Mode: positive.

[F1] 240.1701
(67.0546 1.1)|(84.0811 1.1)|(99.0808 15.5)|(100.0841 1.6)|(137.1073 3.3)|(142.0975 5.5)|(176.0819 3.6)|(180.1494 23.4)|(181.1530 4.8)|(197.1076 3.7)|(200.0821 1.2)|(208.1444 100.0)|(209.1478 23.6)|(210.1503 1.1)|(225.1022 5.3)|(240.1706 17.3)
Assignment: Low-mass fragments fit 142.0975 C6H12N3O+, 99.0808 C6H11O+. Retention 2.3 min.

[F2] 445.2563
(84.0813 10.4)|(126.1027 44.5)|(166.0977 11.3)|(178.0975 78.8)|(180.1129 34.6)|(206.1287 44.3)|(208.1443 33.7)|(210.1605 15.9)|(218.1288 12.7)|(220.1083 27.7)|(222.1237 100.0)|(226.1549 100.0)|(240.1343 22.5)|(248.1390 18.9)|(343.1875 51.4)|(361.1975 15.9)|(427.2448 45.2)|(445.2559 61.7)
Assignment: Low-mass fragments fit 166.0977 C8H12N3O+, 84.0813 C5H10N+. Retention 2.3 min.

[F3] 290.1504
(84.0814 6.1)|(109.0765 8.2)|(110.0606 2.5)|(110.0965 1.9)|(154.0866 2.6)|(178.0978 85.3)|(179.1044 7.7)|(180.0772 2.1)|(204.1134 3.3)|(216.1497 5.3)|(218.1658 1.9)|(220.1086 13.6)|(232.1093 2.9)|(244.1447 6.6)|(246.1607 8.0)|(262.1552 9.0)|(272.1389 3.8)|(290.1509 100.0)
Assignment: Low-mass fragments fit 109.0765 C6H9N2+, 84.0814 C5H10N+. Retention 2.3 min.

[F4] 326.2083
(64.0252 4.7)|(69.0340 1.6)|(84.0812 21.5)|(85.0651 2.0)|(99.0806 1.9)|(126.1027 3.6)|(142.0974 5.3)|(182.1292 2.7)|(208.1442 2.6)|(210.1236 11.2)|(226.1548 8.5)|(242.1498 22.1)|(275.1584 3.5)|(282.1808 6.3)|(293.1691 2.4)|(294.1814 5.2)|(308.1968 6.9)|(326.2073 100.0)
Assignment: Low-mass fragments fit 142.0974 C6H12N3O+, 99.0806 C6H11O+, 85.0651 C5H9O+, 84.0812 C5H10N+, 69.0340 C4H5O+. Retention 2.3 min.

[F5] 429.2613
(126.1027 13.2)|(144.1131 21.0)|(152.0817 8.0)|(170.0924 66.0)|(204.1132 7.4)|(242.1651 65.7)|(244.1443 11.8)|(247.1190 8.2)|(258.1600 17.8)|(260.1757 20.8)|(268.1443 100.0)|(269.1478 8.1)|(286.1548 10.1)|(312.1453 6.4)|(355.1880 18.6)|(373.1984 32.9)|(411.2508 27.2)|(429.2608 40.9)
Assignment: Low-mass fragments fit 170.0924 C7H12N3O2+, 152.0817 C7H10N3O+, 144.1131 C6H14N3O+. Retention 2.3 min.

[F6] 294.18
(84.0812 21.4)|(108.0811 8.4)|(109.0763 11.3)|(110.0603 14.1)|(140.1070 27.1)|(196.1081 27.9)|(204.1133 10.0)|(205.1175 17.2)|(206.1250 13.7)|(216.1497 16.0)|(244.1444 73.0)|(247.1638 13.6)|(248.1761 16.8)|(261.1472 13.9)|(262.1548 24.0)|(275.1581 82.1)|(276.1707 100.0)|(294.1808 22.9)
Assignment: Low-mass fragments fit 140.1070 C8H14NO+, 110.0603 C6H8NO+, 109.0763 C6H9N2+, 108.0811 C7H10N+, 84.0812 C5H10N+. Retention 2.4 min.

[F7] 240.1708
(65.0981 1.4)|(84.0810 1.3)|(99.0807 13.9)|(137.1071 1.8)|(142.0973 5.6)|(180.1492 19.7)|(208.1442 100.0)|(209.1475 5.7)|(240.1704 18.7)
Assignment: Low-mass fragments fit 142.0973 C6H12N3O+, 99.0807 C6H11O+. Retention 2.4 min.

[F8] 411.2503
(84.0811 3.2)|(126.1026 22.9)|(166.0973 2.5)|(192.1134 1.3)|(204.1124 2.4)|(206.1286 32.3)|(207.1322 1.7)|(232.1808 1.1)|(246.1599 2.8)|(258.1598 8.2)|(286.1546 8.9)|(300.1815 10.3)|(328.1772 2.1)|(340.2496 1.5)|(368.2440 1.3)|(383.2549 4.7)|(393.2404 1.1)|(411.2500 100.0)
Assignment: Possibly a dimer of the ion at 206.1286. Low-mass fragments fit 166.0973 C8H12N3O+, 84.0811 C5H10N+. Retention 2.4 min.

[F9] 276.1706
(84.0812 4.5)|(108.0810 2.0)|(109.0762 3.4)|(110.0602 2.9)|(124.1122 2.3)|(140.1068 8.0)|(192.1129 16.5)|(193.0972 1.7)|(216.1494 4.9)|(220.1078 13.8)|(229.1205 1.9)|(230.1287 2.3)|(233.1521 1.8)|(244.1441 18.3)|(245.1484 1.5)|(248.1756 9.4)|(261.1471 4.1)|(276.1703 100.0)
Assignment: Low-mass fragments fit 124.1122 C8H14N+, 110.0602 C6H8NO+, 109.0762 C6H9N2+, 108.0810 C7H10N+, 84.0812 C5H10N+. Retention 2.4 min.

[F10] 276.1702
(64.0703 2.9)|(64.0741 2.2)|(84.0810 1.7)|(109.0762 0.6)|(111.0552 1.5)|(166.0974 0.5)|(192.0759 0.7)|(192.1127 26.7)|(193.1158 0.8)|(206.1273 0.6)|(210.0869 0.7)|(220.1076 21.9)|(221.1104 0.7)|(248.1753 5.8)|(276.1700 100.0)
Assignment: Low-mass fragments fit 111.0552 C5H7N2O+, 84.0810 C5H10N+. Retention 2.4 min.

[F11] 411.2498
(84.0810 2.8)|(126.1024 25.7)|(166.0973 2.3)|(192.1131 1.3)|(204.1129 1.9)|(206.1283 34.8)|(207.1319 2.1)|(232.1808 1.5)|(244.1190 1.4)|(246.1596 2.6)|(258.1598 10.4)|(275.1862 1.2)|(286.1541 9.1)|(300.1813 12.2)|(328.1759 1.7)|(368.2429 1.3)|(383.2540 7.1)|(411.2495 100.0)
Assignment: Possibly a dimer of the ion at 206.1283. Low-mass fragments fit 166.0973 C8H12N3O+, 84.0810 C5H10N+. Retention 2.4 min.

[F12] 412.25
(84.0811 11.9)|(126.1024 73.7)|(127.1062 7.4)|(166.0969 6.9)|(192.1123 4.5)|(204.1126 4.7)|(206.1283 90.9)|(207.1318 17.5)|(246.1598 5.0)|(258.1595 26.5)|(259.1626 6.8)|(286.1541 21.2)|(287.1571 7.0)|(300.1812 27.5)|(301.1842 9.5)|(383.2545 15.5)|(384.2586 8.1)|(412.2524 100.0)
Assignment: Low-mass fragments fit 84.0811 C5H10N+. Retention 2.4 min.

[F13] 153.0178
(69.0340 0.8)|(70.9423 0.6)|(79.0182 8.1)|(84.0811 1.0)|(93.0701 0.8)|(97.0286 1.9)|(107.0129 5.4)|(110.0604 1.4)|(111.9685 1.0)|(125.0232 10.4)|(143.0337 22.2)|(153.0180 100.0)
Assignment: Low-mass fragments fit 125.0232 C6H5O3+, 97.0286 C5H5O2+, 79.0182 C5H3O+. Retention 2.4 min.

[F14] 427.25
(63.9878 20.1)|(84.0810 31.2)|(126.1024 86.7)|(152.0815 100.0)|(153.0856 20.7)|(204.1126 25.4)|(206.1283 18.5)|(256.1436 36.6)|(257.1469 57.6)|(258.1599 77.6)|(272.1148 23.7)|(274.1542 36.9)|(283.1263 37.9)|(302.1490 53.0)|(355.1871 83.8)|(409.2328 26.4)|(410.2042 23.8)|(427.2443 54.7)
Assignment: Low-mass fragments fit 152.0815 C7H10N3O+, 84.0810 C5H10N+. Retention 2.5 min.

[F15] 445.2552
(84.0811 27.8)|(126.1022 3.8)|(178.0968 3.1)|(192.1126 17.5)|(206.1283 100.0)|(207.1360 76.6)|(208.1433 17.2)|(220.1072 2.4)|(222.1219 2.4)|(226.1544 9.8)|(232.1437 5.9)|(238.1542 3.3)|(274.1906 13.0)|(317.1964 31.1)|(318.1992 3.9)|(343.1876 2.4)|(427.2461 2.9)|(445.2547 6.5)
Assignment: Low-mass fragments fit 84.0811 C5H10N+. Retention 2.5 min.

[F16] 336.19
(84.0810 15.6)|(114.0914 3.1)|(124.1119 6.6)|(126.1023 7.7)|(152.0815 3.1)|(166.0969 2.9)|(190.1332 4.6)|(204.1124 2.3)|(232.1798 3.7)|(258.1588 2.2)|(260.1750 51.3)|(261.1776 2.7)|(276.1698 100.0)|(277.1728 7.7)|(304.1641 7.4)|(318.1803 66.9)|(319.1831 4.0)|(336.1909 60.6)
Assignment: Low-mass fragments fit 124.1119 C8H14N+, 84.0810 C5H10N+. Retention 2.5 min.

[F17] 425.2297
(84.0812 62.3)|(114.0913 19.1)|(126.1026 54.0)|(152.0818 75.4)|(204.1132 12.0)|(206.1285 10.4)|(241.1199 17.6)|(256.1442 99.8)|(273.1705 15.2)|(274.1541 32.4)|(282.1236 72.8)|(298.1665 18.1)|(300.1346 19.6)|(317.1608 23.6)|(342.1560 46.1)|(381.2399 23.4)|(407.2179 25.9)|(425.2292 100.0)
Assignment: Low-mass fragments fit 152.0818 C7H10N3O+, 114.0913 C6H12NO+, 84.0812 C5H10N+. Retention 2.5 min.

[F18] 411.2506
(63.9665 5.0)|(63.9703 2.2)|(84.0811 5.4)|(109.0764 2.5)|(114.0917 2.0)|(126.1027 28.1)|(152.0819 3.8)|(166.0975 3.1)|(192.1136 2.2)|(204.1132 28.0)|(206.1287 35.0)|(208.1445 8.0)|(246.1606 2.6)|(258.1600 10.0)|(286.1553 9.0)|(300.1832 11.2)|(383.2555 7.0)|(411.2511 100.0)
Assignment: Possibly a dimer of the ion at 206.1287. Low-mass fragments fit 166.0975 C8H12N3O+, 152.0819 C7H10N3O+, 114.0917 C6H12NO+, 109.0764 C6H9N2+, 84.0811 C5H10N+. Retention 2.5 min.

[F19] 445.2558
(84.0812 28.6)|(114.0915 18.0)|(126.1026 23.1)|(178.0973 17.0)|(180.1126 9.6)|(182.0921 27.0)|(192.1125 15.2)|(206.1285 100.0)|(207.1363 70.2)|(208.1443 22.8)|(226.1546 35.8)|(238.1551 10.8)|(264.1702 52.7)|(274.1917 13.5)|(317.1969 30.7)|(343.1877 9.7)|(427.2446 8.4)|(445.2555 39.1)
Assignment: Low-mass fragments fit 114.0915 C6H12NO+, 84.0812 C5H10N+. Retention 2.5 min.

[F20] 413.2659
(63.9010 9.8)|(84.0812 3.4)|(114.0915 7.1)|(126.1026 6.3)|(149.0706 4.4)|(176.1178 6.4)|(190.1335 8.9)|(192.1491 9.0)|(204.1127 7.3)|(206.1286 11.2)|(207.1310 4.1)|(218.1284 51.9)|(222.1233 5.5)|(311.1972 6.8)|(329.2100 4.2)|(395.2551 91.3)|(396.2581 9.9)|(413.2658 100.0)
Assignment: Low-mass fragments fit 114.0915 C6H12NO+. Retention 2.5 min.

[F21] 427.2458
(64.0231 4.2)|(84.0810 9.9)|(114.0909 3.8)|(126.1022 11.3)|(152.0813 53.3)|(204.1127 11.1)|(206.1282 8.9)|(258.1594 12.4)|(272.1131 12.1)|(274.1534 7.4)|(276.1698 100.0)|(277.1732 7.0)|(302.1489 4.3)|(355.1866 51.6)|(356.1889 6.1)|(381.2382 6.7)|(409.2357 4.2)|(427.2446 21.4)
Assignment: Low-mass fragments fit 152.0813 C7H10N3O+, 84.0810 C5H10N+. Retention 2.5 min.

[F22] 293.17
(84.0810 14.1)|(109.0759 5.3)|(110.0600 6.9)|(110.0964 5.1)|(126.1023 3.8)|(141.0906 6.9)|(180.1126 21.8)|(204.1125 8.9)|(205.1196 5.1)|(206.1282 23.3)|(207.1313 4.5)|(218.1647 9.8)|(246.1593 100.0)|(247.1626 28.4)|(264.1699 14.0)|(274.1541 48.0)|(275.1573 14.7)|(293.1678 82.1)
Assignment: Low-mass fragments fit 110.0964 C7H12N+, 110.0600 C6H8NO+, 109.0759 C6H9N2+, 84.0810 C5H10N+. Retention 2.5 min.

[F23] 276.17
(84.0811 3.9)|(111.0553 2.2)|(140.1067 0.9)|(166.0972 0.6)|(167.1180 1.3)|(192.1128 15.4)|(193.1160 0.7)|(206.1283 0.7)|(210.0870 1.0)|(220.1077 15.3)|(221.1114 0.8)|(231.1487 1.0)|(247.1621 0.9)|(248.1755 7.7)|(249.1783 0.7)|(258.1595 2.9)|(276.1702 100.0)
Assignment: Low-mass fragments fit 167.1180 C9H15N2O+, 111.0553 C5H7N2O+, 84.0811 C5H10N+. Retention 2.5 min.

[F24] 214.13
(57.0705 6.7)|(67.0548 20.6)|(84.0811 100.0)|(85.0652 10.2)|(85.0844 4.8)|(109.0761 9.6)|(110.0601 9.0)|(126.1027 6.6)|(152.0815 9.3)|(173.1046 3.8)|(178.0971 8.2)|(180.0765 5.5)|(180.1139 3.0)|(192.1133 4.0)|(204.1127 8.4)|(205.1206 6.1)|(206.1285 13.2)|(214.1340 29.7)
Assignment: Low-mass fragments fit 152.0815 C7H10N3O+, 109.0761 C6H9N2+, 84.0811 C5H10N+, 67.0548 C5H7+. Retention 2.5 min.

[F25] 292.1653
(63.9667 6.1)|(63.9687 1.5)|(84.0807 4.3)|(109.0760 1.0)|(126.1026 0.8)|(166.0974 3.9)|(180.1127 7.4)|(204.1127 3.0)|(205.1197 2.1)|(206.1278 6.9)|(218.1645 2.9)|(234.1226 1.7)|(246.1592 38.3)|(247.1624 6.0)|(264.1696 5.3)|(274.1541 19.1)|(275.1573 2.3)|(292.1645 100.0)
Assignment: Low-mass fragments fit 166.0974 C8H12N3O+, 84.0807 C5H10N+. Retention 2.5 min.

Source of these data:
Organism or sample type: Euphorbiaceae
Instrument: Q-Exactive Plus
Preparation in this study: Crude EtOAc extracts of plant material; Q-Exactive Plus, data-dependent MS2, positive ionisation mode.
Setting: New Caledonia
Extract: ethyl acetate
Material: plant crude extract
Method: Q-Exactive Plus, ddMS2, positive mode
Data set: New Caledonian Euphorbiaceae part1
Keywords: euphorbiaceae, new-caledonia
